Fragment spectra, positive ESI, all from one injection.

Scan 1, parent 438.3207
81.070 2
95.085 3
107.085 3
119.085 3
133.101 3
145.101 3
147.117 4 C11H15+
159.117 6 C12H15+
161.132 3
199.148 4 C15H19+
209.132 2
213.164 7 C16H21+
227.144 4
227.179 3
245.153 5
247.169 2
319.243 5 C24H31+ loss of CH13NO5
337.251 6 C24H33O+ loss of CH11NO4
355.263 100 C24H35O2+ loss of CH9NO3
356.267 13
373.274 32 C24H37O3+ loss of CH7NO2
374.277 3
Tentative composition C25H44NO5+. Estimated probability 0.59. Retention time: 4.9 min.

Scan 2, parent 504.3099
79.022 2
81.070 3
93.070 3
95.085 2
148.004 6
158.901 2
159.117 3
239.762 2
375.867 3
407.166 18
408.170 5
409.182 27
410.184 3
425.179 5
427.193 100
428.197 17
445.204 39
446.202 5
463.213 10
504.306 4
Tentative composition C27H47NNaO4S+. Another ion of the same compound would help confirm this. Some main peaks are unassigned, so the spectrum may be mixed. Retention time: 4.9 min.

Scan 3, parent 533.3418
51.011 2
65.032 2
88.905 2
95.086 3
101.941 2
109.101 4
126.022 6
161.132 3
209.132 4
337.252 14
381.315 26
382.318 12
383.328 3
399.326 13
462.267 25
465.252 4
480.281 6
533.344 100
Low-mass fragments fit 109.101 C8H13+, 95.086 C7H11+. Retention time: 4.9 min.

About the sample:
Species: Mus musculus
Acquired on: Q Exactive
Preparation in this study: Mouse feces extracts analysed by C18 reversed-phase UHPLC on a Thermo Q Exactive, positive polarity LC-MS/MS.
Run details: material: feces; medium: high-fat diet
Title: SEED - Fpr1
